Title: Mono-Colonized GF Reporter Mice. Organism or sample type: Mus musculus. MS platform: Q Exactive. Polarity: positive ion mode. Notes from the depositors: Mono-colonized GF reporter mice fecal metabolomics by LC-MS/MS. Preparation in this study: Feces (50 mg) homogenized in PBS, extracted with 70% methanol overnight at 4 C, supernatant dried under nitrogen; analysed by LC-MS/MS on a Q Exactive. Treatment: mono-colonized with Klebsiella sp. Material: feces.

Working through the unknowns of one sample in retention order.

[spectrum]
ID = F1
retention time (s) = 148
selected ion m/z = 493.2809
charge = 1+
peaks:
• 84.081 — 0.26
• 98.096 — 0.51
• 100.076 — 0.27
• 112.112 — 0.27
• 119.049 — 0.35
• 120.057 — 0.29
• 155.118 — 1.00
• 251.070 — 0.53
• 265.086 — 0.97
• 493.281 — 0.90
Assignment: [M+H]+ of C28H36N4O4; a weak lead is O=C1C2c3cc(ccc3OC2c2ccc(O)cc2)C2CC(O)=NCCCN1CCCCNCCCN2 or something close to it. (p = 0.51).
Annotated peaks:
  493.281 = C28H37N4O4+ (precursor)
  265.086 = C17H13O3+
  251.070 = C16H11O3+
  155.118 = C8H15N2O+
  120.057 = C8H8O+•
  119.049 = C8H7O+
  112.112 = C7H14N+
  100.076 = C5H10NO+
  98.096 = C6H12N+
  84.081 = C5H10N+
Structure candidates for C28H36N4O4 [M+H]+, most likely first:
  O=C1C2c3cc(ccc3OC2c2ccc(O)cc2)C2CC(O)=NCCCN1CCCCNCCCN2 35%
  O=C1CC2NCCCNCCCCN(CCCN1)C(=O)C=Cc1ccc(O)c(c1)Oc1ccc2cc1 12%
  O=C1CC2NCCCNCCCCN(CCCN1)C(=O)C1c3c(cccc32)OC1c1ccc(O)cc1 11%
  O=C1CC2NCCCCNCCCN(CCCN1)C(=O)C1c3cc2ccc3OC1c1ccc(O)cc1 6%
  not listed 36%

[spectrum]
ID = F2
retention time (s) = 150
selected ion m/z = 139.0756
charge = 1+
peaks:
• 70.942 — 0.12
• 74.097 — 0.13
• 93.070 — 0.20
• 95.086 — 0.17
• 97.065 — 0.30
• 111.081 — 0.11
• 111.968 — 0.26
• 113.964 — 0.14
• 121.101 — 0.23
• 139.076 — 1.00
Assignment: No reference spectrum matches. No confident formula. Mass differences fit CO to 111.081, C2H2O to 97.065, CO2 to 95.086, CH2O2 to 93.070. Low-mass fragments fit 111.081 C7H11O+, 97.065 C6H9O+, 95.086 C7H11+, 93.070 C7H9+, 74.097 C4H12N+.

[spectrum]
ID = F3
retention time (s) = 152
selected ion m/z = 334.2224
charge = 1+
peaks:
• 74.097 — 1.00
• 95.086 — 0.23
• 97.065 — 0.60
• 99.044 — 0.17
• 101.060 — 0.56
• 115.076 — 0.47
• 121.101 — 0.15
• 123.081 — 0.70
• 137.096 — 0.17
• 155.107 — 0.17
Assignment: Best ion formula, uncertain: C16H32NO6+. (p = 0.80).
Annotated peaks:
  155.107 = C9H15O2+ loss of C7H17NO4
  137.096 = C9H13O+ loss of C7H19NO5
  121.101 = C9H13+
  115.076 = C6H11O2+
  101.060 = C5H9O2+
  99.044 = C5H7O2+
  97.065 = C6H9O+
  95.086 = C7H11+

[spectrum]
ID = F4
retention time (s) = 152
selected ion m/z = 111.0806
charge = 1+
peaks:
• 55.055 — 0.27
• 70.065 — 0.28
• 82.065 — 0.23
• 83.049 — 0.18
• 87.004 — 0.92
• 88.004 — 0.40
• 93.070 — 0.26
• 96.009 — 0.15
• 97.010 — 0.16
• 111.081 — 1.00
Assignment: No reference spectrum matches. No confident formula. Mass differences fit H2O to 93.070, C2H4 to 83.049. Low-mass fragments fit 93.070 C7H9+, 83.049 C5H7O+, 82.065 C5H8N+, 70.065 C4H8N+, 55.055 C4H7+. Possible markers: 70.065 (proline immonium).

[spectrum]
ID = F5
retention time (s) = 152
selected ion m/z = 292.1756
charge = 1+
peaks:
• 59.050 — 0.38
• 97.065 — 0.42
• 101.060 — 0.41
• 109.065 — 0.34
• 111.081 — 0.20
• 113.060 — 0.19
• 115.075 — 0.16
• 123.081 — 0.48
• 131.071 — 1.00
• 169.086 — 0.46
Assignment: Likely formula C13H22O6 ([M+NH4]+, ion C13H26NO6+). (p = 0.80).
Annotated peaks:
  131.071 = C6H11O3+ loss of C7H15NO3
  115.075 = C6H11O2+ loss of C7H15NO4
  113.060 = C6H9O2+ loss of C7H17NO4
  111.081 = C7H11O+ loss of C6H15NO5
  109.065 = C7H9O+ loss of C6H17NO5
  101.060 = C5H9O2+ loss of C8H17NO4
  97.065 = C6H9O+ loss of C7H17NO5
  59.050 = C3H7O+

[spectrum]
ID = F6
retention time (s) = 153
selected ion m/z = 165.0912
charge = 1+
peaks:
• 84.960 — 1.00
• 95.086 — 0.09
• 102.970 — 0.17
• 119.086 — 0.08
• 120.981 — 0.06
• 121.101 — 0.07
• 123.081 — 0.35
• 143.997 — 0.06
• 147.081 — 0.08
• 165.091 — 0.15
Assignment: The ion is C10H13O2+. Some main peaks are unassigned, so the spectrum may be mixed.

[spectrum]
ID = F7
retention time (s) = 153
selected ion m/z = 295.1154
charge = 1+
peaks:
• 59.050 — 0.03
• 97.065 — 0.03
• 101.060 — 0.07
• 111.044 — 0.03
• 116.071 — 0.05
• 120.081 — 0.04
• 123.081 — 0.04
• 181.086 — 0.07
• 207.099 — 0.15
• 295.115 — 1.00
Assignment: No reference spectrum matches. No confident formula. Low-mass fragments fit 120.081 C8H10N+, 116.071 C5H10NO2+, 111.044 C6H7O2+, 101.060 C5H9O2+, 97.065 C6H9O+, 59.050 C3H7O+. Possible markers: 120.081 (phenylalanine immonium).

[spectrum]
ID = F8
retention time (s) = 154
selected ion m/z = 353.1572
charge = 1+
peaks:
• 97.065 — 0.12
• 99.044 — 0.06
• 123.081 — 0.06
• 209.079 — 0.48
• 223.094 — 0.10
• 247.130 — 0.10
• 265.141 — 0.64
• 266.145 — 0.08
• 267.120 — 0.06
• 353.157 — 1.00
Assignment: Best ion formula, uncertain: C16H26NaO7+. (p = 0.56).
Annotated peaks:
  353.157 = C16H26NaO7+ (precursor)
  267.120 = C12H20NaO5+ loss of C4H6O2
  265.141 = C13H22NaO4+ loss of C3H4O3
  247.130 = C13H20NaO3+ loss of C3H6O4
  223.094 = C10H16NaO4+ loss of C6H10O3
  209.079 = C9H14NaO4+ loss of C7H12O3
  99.044 = C5H7O2+
  97.065 = C6H9O+

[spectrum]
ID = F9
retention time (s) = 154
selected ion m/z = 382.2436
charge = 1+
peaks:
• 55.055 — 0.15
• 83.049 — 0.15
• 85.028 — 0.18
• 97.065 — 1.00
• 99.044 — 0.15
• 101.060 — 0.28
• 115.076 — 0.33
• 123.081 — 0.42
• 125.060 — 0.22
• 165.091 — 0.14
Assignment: Likely formula C17H32O8 ([M+NH4]+, ion C17H36NO8+). (p = 0.80).
Annotated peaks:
  165.091 = C10H13O2+
  125.060 = C7H9O2+
  115.076 = C6H11O2+
  101.060 = C5H9O2+
  99.044 = C5H7O2+
  97.065 = C6H9O+
  85.028 = C4H5O2+
  83.049 = C5H7O+
  55.055 = C4H7+

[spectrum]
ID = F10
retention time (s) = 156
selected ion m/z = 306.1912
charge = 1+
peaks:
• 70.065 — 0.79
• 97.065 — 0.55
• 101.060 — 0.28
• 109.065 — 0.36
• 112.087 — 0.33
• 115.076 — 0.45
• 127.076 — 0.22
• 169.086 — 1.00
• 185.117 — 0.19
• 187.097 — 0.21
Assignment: Best ion formula, uncertain: C14H28NO6+. This scan alone may not settle the call. (p = 0.80).
Annotated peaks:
  187.097 = C9H15O4+ loss of C5H13NO2
  185.117 = C10H17O3+ loss of C4H11NO3
  127.076 = C7H11O2+ loss of C7H17NO4
  115.076 = C6H11O2+ loss of C8H17NO4
  109.065 = C7H9O+ loss of C7H19NO5
  101.060 = C5H9O2+
  97.065 = C6H9O+
  70.065 = C4H8N+

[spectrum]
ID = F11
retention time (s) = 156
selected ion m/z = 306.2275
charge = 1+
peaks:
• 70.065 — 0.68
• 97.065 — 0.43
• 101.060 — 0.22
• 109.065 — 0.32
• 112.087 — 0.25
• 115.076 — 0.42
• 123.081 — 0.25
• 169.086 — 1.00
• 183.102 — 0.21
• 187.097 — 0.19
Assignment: Best ion formula, uncertain: C15H32NO5+. Another ion of the same compound would help confirm this. (p = 0.58).
Annotated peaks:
  115.076 = C6H11O2+ loss of C9H21NO3
  109.065 = C7H9O+ loss of C8H23NO4
  101.060 = C5H9O2+
  97.065 = C6H9O+

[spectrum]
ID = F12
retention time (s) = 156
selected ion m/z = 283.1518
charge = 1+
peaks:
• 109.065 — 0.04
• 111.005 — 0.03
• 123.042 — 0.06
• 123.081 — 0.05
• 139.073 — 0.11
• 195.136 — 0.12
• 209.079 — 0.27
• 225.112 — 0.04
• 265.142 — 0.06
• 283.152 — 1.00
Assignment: Likely formula C13H24O5 ([M+Na]+, ion C13H24NaO5+). (p = 0.80).
Annotated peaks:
  283.152 = C13H24NaO5+ (precursor)
  265.142 = C13H22NaO4+ loss of H2O
  209.079 = C9H14NaO4+ loss of C4H10O
  195.136 = C10H20NaO2+ loss of C3H4O3
  139.073 = C6H12NaO2+ loss of C7H12O3
  123.042 = C5H8NaO2+ loss of C8H16O3
  111.005 = C3H4NaO3+ loss of C10H20O2
  109.065 = C7H9O+ loss of C6H15NaO4

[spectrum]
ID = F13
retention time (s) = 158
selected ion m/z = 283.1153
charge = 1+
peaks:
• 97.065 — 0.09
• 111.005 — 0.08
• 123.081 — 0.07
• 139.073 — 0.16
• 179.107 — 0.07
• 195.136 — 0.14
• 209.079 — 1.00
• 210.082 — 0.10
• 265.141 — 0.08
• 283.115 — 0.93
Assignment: Likely formula C12H20O6 ([M+Na]+, ion C12H20NaO6+). (p = 0.86).
Annotated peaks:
  283.115 = C12H20NaO6+ (precursor)
  209.079 = C9H14NaO4+ loss of C3H6O2
  195.136 = C10H20NaO2+ loss of C2O4
  179.107 = C11H15O2+ loss of CH5NaO4
  139.073 = C6H12NaO2+ loss of C6H8O4
  111.005 = C3H4NaO3+ loss of C9H16O3
  97.065 = C6H9O+ loss of C6H11NaO5

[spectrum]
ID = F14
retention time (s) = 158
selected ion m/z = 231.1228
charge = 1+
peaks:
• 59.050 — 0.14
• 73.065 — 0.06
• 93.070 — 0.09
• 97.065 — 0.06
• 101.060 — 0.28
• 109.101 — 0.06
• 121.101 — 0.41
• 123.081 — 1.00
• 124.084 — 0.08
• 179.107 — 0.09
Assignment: Best ion formula, uncertain: C11H19O5+. (p = 0.62).
Annotated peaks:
  121.101 = C9H13+ loss of C2H6O5
  109.101 = C8H13+ loss of C3H6O5
  101.060 = C5H9O2+ loss of C6H10O3
  97.065 = C6H9O+ loss of C5H10O4
  93.070 = C7H9+ loss of C4H10O5
  73.065 = C4H9O+ loss of C7H10O4
  59.050 = C3H7O+ loss of C8H12O4

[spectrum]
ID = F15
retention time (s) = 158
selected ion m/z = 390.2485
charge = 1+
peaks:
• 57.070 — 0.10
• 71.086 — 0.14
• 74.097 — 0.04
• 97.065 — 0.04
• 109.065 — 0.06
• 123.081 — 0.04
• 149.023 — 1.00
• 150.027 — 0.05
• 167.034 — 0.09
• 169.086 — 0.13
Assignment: Best ion formula, uncertain: C19H36NO7+. This scan alone may not settle the call. (p = 0.79).
Annotated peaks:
  169.086 = C9H13O3+
  167.034 = C8H7O4+
  149.023 = C8H5O3+
  109.065 = C7H9O+
  71.086 = C5H11+
  57.070 = C4H9+

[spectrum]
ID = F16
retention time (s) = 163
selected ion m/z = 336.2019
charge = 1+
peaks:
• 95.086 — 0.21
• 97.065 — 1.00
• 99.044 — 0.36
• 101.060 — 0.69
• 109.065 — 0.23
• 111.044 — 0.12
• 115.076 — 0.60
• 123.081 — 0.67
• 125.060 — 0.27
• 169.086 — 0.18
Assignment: Likely formula C15H26O7 ([M+NH4]+, ion C15H30NO7+). (p = 0.89).
Annotated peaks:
  169.086 = C9H13O3+ loss of C6H17NO4
  125.060 = C7H9O2+
  115.076 = C6H11O2+
  111.044 = C6H7O2+
  109.065 = C7H9O+
  101.060 = C5H9O2+
  99.044 = C5H7O2+
  97.065 = C6H9O+
  95.086 = C7H11+

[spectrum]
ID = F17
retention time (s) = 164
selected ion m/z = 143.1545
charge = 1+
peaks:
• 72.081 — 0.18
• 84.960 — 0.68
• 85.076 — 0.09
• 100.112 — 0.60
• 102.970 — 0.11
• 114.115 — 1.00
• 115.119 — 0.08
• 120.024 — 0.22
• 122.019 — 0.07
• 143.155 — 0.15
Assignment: Likely formula C8H18N2 ([M+H]+, ion C8H19N2+). (p = 0.74).
Annotated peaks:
  143.155 = C8H19N2+ (precursor)
  100.112 = C6H14N+ loss of C2H5N
  85.076 = C4H9N2+ loss of C4H10
  72.081 = C4H10N+ loss of C4H9N

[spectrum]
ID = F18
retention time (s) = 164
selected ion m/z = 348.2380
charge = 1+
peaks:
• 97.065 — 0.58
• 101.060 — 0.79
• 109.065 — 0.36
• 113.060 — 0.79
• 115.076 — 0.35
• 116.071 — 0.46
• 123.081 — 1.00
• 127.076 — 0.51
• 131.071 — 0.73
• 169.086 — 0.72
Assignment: Best ion formula, uncertain: C17H34NO6+. (p = 0.80).
Annotated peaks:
  169.086 = C9H13O3+ loss of C8H21NO3
  131.071 = C6H11O3+
  127.076 = C7H11O2+
  115.076 = C6H11O2+
  113.060 = C6H9O2+
  109.065 = C7H9O+
  101.060 = C5H9O2+
  97.065 = C6H9O+

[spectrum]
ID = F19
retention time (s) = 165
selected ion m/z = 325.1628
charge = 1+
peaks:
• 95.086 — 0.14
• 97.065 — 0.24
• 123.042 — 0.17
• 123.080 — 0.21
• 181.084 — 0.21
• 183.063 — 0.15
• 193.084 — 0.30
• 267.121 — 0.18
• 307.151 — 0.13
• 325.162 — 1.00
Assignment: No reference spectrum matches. No confident formula. Mass differences fit H2O to 307.151. Low-mass fragments fit 97.065 C6H9O+, 95.086 C7H11+.

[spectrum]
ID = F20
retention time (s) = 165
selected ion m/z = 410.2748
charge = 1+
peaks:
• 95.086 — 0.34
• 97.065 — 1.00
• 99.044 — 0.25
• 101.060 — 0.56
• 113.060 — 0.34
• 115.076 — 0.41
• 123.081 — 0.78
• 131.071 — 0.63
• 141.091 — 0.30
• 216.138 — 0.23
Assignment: Best ion formula, uncertain: C19H40NO8+. (p = 0.82).
Annotated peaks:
  216.138 = C14H18NO+ loss of C5H22O7
  141.091 = C8H13O2+
  131.071 = C6H11O3+
  115.076 = C6H11O2+
  113.060 = C6H9O2+
  101.060 = C5H9O2+
  99.044 = C5H7O2+
  97.065 = C6H9O+
  95.086 = C7H11+

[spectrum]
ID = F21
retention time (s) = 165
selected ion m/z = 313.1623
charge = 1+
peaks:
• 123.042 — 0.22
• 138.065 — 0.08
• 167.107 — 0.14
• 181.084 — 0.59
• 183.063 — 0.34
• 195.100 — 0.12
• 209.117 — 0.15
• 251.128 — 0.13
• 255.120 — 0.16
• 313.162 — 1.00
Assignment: Likely formula C14H26O6 ([M+Na]+, ion C14H26NaO6+). This scan alone may not settle the call. (p = 0.76).
Annotated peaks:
  313.162 = C14H26NaO6+ (precursor)
  255.120 = C11H20NaO5+ loss of C3H6O
  209.117 = C12H17O3+ loss of C2H9NaO3
  195.100 = C9H16NaO3+ loss of C5H10O3
  183.063 = C7H12NaO4+ loss of C7H14O2
  181.084 = C8H14NaO3+ loss of C6H12O3
  167.107 = C10H15O2+ loss of C4H11NaO4
  123.042 = C5H8NaO2+ loss of C9H18O4

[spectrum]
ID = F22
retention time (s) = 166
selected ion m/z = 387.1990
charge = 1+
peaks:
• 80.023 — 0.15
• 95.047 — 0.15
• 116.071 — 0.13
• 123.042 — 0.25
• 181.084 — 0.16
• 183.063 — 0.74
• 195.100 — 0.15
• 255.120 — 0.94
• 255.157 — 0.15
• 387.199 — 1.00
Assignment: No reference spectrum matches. No confident formula. Mass differences fit C5H8O4 to 255.157. Low-mass fragments fit 116.071 C5H10NO2+.

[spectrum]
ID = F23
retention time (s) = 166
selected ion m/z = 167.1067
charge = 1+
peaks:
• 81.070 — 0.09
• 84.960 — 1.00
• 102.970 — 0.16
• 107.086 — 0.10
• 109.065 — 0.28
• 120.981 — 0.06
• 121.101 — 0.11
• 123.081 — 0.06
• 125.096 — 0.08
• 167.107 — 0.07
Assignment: Likely formula C10H14O2 ([M+H]+, ion C10H15O2+). Some main peaks are unassigned, so the spectrum may be mixed.

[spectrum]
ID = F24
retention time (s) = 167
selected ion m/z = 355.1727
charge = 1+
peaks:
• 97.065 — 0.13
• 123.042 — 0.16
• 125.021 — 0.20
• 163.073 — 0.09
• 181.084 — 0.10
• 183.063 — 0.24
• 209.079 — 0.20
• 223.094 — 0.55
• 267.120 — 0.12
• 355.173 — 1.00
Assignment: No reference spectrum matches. No confident formula. Low-mass fragments fit 97.065 C6H9O+.

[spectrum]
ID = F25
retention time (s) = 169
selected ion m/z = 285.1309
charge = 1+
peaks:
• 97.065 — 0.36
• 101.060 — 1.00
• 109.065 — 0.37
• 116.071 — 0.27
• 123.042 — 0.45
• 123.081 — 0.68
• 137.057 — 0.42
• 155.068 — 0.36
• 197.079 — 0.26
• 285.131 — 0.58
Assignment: Best ion formula, uncertain: C12H22NaO6+. This scan alone may not settle the call. (p = 0.68).
Annotated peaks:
  285.131 = C12H22NaO6+ (precursor)
  197.079 = C8H14NaO4+ loss of C4H8O2
  155.068 = C6H12NaO3+ loss of C6H10O3
  137.057 = C6H10NaO2+ loss of C6H12O4
  123.042 = C5H8NaO2+ loss of C7H14O4
  109.065 = C7H9O+ loss of C5H13NaO5
  101.060 = C5H9O2+ loss of C7H13NaO4
  97.065 = C6H9O+ loss of C6H13NaO5

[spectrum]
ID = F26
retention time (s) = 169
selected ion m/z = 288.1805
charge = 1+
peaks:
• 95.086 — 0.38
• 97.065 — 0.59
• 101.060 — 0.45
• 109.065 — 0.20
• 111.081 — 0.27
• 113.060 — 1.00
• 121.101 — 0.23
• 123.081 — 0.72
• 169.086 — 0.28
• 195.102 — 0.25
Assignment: Likely formula C14H22O5 ([M+NH4]+, ion C14H26NO5+). (p = 0.77).
Annotated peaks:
  195.102 = C11H15O3+ loss of C3H11NO2
  169.086 = C9H13O3+ loss of C5H13NO2
  121.101 = C9H13+ loss of C5H13NO5
  113.060 = C6H9O2+ loss of C8H17NO3
  111.081 = C7H11O+ loss of C7H15NO4
  109.065 = C7H9O+ loss of C7H17NO4
  101.060 = C5H9O2+ loss of C9H17NO3
  97.065 = C6H9O+ loss of C8H17NO4
  95.086 = C7H11+ loss of C7H15NO5

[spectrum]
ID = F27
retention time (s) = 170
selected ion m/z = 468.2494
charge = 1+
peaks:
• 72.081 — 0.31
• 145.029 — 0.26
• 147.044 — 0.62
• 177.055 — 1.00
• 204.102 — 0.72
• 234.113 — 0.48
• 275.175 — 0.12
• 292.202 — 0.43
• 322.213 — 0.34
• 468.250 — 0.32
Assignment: [M+H]+ of C26H33N3O5; a weak lead is COc1cc(C=CC(=O)NCCCCNCCCNC(=O)C=Cc2ccc(O)cc2)ccc1O or something close to it. (p = 0.52).
Annotated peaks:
  468.250 = C26H34N3O5+ (precursor)
  322.213 = C17H28N3O3+ loss of C9H6O2
  292.202 = C16H26N3O2+ loss of C10H8O3
  275.175 = C16H23N2O2+ loss of C10H11NO3
  234.113 = C13H16NO3+
  204.102 = C12H14NO2+
  177.055 = C10H9O3+
  147.044 = C9H7O2+
  145.029 = C9H5O2+
  72.081 = C4H10N+
Structure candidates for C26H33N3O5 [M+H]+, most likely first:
  COc1cc(C=CC(=O)NCCCCNCCCNC(=O)C=Cc2ccc(O)cc2)ccc1O 4%
  COc1cc(C=CC(=O)NCCCN(CCCCN)C(=O)C=Cc2ccc(O)cc2)ccc1O 4%
  COc1cc(C=CC(=O)NCCCNCCCCNC(=O)C=Cc2ccc(O)cc2)ccc1O 3%
  COc1cc(C=CC(=O)N(CCCCN)CCCNC(=O)C=Cc2ccc(O)cc2)ccc1O 3%
  not listed 86%

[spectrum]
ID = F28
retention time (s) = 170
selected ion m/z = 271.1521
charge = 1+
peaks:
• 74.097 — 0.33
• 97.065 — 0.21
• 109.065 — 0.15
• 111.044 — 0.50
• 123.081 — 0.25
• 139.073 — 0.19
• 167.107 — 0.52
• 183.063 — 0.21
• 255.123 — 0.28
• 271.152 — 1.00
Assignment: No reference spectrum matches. No confident formula. Low-mass fragments fit 111.044 C6H7O2+, 97.065 C6H9O+, 74.097 C4H12N+.

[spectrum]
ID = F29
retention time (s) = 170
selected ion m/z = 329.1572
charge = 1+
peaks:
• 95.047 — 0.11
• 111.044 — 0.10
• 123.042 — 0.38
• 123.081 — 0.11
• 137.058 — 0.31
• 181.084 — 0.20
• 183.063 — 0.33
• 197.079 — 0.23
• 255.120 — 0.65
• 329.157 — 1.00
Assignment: Likely formula C14H26O7 ([M+Na]+, ion C14H26NaO7+). (p = 0.79).
Annotated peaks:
  329.157 = C14H26NaO7+ (precursor)
  255.120 = C11H20NaO5+ loss of C3H6O2
  197.079 = C8H14NaO4+ loss of C6H12O3
  183.063 = C7H12NaO4+ loss of C7H14O3
  181.084 = C8H14NaO3+ loss of C6H12O4
  137.058 = C6H10NaO2+ loss of C8H16O5
  123.042 = C5H8NaO2+
  111.044 = C6H7O2+
  95.047 = C4H8NaO+

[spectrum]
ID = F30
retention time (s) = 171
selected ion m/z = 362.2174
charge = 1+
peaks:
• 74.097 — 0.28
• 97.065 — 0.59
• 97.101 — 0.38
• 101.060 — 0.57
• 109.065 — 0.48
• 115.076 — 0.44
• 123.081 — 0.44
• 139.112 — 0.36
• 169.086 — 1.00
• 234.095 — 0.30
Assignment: Best ion formula, uncertain: C17H32NO7+. (p = 0.76).
Annotated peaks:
  169.086 = C9H13O3+ loss of C8H19NO4
  139.112 = C9H15O+
  115.076 = C6H11O2+
  109.065 = C7H9O+
  101.060 = C5H9O2+
  97.101 = C7H13+
  97.065 = C6H9O+

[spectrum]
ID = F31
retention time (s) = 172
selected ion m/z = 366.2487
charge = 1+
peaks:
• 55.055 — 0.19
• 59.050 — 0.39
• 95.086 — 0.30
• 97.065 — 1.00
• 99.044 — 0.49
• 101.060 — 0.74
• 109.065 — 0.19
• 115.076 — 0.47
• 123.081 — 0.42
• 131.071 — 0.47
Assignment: Likely formula C17H32O7 ([M+NH4]+, ion C17H36NO7+). (p = 0.89).
Annotated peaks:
  131.071 = C6H11O3+
  115.076 = C6H11O2+
  109.065 = C7H9O+
  101.060 = C5H9O2+
  99.044 = C5H7O2+
  97.065 = C6H9O+
  95.086 = C7H11+
  59.050 = C3H7O+
  55.055 = C4H7+

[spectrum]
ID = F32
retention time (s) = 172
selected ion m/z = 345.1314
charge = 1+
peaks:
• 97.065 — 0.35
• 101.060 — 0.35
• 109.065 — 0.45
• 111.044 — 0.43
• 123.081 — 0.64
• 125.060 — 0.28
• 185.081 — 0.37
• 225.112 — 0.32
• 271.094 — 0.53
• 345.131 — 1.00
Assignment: Best ion formula, uncertain: C17H22NaO6+. This scan alone may not settle the call. (p = 0.75).
Annotated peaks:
  345.131 = C17H22NaO6+ (precursor)
  271.094 = C14H16NaO4+ loss of C3H6O2
  225.112 = C12H17O4+ loss of C5H5NaO2
  185.081 = C9H13O4+ loss of C8H9NaO2
  125.060 = C7H9O2+
  111.044 = C6H7O2+
  109.065 = C7H9O+
  101.060 = C5H9O2+
  97.065 = C6H9O+

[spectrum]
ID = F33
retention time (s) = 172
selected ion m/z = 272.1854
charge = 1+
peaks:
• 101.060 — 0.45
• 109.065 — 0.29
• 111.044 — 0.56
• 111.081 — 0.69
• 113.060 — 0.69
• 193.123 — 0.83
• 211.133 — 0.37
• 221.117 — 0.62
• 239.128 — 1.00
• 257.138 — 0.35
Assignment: Best ion formula, uncertain: C14H26NO4+. Another ion of the same compound would help confirm this. (p = 0.74).
Annotated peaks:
  211.133 = C12H19O3+ loss of C2H7NO
  193.123 = C12H17O2+ loss of C2H9NO2
  113.060 = C6H9O2+ loss of C8H17NO2
  111.081 = C7H11O+ loss of C7H15NO3
  111.044 = C6H7O2+ loss of C8H19NO2
  109.065 = C7H9O+ loss of C7H17NO3
  101.060 = C5H9O2+ loss of C9H17NO2

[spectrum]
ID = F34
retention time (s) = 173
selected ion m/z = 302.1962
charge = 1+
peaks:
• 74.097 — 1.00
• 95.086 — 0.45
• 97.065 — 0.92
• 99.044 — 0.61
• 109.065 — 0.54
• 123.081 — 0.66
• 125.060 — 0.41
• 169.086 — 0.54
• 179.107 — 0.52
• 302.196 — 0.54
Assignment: The ion is C15H28NO5+. This scan alone may not settle the call. (p = 0.93).
Annotated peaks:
  302.196 = C15H28NO5+ (precursor)
  169.086 = C9H13O3+ loss of C6H15NO2
  125.060 = C7H9O2+ loss of C8H19NO3
  109.065 = C7H9O+ loss of C8H19NO4
  99.044 = C5H7O2+
  97.065 = C6H9O+
  95.086 = C7H11+
